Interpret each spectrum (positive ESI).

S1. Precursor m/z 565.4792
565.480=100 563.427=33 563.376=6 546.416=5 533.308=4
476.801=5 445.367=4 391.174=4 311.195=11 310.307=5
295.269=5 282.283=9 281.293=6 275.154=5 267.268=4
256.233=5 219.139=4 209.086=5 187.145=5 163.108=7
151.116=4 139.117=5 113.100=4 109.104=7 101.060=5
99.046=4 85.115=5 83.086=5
Fragments with one fitting formula: 83.086 C6H11+. tR 9.1 min.

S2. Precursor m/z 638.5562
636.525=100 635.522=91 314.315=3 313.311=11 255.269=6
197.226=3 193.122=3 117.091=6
Ion formula C35H76NO8+; adduct and structure open. A better scan would help confirm this. Some main peaks are unassigned, so the spectrum may be mixed. tR 9.0 min.

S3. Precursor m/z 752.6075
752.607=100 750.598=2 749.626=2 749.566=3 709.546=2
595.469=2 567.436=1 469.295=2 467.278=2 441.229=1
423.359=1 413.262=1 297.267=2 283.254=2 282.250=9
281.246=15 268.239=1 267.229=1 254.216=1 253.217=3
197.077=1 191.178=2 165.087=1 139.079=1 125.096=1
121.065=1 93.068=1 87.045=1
Fragments with one fitting formula: 121.065 C8H9O+, 87.045 C4H7O2+. tR 9.7 min.

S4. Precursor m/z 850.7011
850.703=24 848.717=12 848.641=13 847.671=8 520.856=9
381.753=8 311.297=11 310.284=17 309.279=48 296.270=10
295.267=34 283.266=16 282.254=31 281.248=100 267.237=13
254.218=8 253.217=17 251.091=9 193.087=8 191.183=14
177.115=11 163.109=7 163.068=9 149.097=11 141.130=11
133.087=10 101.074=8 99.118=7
Fragments with one fitting formula: 149.097 C10H13O+, 99.118 C7H15+. tR 9.9 min.

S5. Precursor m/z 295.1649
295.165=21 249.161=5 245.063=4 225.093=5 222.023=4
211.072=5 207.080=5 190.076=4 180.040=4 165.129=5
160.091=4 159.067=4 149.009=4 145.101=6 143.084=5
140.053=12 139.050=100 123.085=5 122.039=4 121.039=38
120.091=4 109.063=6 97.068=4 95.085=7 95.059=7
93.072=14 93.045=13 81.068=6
Ion C15H23N2O4+, likely [M+H]+ of C15H22N2O4; structure open. tR 2.9 min.
Peak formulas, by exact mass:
295.165 = precursor
249.161 = C14H21N2O2+ (loss of CH2O2)
211.072 = C9H11N2O4+ (loss of C6H12)
145.101 = C11H13+
139.050 = C6H7N2O2+
121.039 = C6H5N2O+
95.085 = C7H11+
95.059 = C5H7N2+
93.045 = C5H5N2+

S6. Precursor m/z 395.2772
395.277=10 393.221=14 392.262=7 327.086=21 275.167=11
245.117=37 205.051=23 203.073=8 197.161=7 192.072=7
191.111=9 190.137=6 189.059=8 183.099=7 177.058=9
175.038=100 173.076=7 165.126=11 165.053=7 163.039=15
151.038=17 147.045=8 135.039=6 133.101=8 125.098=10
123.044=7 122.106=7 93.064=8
Fragments with one fitting formula: 133.101 C10H13+, 123.044 C7H7O2+. tR 4.2 min.

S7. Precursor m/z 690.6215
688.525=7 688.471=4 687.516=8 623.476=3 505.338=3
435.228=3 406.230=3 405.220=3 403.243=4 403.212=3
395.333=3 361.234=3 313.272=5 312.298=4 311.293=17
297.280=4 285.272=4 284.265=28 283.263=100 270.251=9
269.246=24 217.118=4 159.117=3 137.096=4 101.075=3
Ranked ion formulas (unconfirmed): C40H84NO7+, score 0.21. tR 8.9 min.

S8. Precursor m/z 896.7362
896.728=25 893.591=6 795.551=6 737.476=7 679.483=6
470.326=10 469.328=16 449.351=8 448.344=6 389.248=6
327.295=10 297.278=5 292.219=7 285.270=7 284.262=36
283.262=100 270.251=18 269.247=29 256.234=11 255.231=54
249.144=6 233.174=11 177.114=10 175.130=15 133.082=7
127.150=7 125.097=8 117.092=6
Fragments with one fitting formula: 125.097 C8H13O+, 117.092 C6H13O2+. tR 9.0 min.

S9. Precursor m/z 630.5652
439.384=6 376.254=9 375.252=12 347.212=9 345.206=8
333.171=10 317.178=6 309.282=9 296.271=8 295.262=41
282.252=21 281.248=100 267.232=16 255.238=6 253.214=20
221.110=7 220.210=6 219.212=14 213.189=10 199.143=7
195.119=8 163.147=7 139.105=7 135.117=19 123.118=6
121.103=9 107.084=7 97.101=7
Fragments with one fitting formula: 135.117 C10H15+, 123.118 C9H15+, 97.101 C7H13+. tR 9.0 min.

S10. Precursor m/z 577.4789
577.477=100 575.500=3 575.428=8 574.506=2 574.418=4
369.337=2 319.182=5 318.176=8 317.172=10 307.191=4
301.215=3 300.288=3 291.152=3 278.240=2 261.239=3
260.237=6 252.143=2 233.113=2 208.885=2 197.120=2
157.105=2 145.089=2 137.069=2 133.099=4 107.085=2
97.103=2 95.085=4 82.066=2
Fragments with one fitting formula: 107.085 C8H11+, 95.085 C7H11+, 82.066 C5H8N+. tR 8.6 min.

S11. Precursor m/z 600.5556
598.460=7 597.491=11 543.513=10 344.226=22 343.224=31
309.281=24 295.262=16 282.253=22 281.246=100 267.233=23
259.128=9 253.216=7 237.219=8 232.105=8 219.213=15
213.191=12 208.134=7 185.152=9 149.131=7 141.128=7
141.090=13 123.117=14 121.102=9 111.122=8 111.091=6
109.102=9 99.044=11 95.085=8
Fragments with one fitting formula: 141.128 C9H17O+, 123.117 C9H15+, 121.102 C9H13+, 111.091 C6H11N2+, 95.085 C7H11+. tR 9.8 min.

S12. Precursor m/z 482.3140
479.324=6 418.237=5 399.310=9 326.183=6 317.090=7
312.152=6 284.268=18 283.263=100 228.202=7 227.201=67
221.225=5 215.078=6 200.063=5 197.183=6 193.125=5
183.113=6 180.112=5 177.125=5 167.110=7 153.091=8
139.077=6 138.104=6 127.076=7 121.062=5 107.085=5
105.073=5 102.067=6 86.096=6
Fragments with one fitting formula: 127.076 C7H11O2+, 86.096 C5H12N+. tR 6.3 min.

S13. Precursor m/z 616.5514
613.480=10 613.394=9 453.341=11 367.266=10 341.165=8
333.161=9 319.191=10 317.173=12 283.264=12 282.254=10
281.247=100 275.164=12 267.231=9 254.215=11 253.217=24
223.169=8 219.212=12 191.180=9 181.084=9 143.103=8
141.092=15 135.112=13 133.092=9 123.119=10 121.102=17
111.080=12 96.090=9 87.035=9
Ranked ion formulas (unconfirmed): C36H74NO6+, score 0.64. The first would be C36H70O6 as [M+NH4]+. If C36H74NO6+: fragment formulas: 283.264 C18H35O2+, 281.247 C18H33O2+, 267.231 C17H31O2+, 253.217 C16H29O2+, 223.169 C14H23O2+, 219.212 C16H27+, 191.180 C14H23+, 141.092 C8H13O2+, 111.080 C7H11O+. tR 8.0 min.

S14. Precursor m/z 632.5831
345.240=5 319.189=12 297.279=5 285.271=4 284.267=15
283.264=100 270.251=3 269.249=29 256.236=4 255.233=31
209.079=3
Ion C37H78NO6+, likely [M+NH4]+ of C37H74O6; structure open. tR 9.9 min.
Possible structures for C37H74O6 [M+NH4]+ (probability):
CCCCCCCCCCCCCCCCCCCCCCCCCCCCC(=O)OCCOCCOCCOCCO (in silico), p=0.14
CCCCCCCCCCCCCCCC(=O)OCCOCCOCCOCCOCCCCCCCCCCCCC, p=0.09
other, p=0.77
Peak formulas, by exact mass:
297.279 = C19H37O2+
283.264 = C18H35O2+
269.249 = C17H33O2+
255.233 = C16H31O2+

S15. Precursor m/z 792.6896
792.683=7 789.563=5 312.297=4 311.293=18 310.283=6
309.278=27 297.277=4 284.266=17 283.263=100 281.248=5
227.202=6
Tentative composition C45H94NO9+. Another ion of the same compound would help confirm this. tR 9.3 min.
Peak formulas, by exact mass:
792.683 = precursor
311.293 = C20H39O2+
309.278 = C20H37O2+
283.263 = C18H35O2+
281.248 = C18H33O2+
227.202 = C14H27O2+

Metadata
Species: Homo sapiens
Acquired on: maXis
Preparation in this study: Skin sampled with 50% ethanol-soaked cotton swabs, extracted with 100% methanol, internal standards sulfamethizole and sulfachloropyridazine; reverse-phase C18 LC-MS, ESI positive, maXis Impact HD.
This injection: material: hand skin swab; method: reverse phase C18, ESI positive, maXis Impact HD; treatment: immunosuppressant therapy after organ transplant; side: Left; extract: methanol 100%; clinical group: transplant recipients, chronic illness; time: lab visit
Title: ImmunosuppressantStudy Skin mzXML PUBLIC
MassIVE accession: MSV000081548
